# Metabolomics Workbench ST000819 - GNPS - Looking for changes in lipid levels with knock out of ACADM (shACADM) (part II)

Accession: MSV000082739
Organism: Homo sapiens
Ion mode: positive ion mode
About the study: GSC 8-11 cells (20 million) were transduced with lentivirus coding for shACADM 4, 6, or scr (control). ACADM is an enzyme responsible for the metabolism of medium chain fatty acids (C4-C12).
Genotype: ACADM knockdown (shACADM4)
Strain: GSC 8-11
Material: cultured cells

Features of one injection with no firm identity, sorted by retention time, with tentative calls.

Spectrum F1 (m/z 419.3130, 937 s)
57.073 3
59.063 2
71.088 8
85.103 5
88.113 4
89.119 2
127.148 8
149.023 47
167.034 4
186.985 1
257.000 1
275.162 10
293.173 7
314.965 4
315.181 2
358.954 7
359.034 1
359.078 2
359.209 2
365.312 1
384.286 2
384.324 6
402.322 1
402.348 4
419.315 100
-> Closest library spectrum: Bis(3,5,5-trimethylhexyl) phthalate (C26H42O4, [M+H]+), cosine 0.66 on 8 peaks; too weak to name it. Formula candidates: C26H43O4+ 0.38. Low-mass fragments fit 127.148 C9H19+, 88.113 C5H14N+.

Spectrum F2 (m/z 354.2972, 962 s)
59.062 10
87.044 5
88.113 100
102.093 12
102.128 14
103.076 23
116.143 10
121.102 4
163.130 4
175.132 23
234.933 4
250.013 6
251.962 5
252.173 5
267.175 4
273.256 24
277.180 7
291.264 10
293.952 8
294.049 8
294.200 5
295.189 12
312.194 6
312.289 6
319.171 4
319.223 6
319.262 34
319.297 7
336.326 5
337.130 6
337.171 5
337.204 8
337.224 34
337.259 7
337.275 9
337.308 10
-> Precursor loses H2O + NH3 to 319.262. Low-mass fragments fit 116.143 C7H18N+, 102.128 C6H16N+.

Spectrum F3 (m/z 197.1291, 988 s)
57.074 6
59.065 2
67.056 2
69.962 3
74.099 5
80.949 4
81.070 3 C6H9+
84.082 3
88.113 27
95.062 4
95.089 4
112.052 4
113.035 31 C4H5N2O2+
113.068 6
113.951 12
114.954 7
127.051 2 C5H7N2O2+
133.101 2
137.060 3 C8H9O2+
137.106 11 C8H13N2+
138.060 3
141.090 17 C8H13O2+
151.114 4
152.066 2
154.979 8
155.081 32 C7H11N2O2+
155.117 17 C8H15N2O+
155.978 19
161.135 2
179.068 2
179.104 5
179.117 7 C10H15N2O+
179.136 2
180.096 3
180.110 4
197.127 100 precursor
-> Ion formula probably C10H17N2O2+. The call may need more than this one scan.
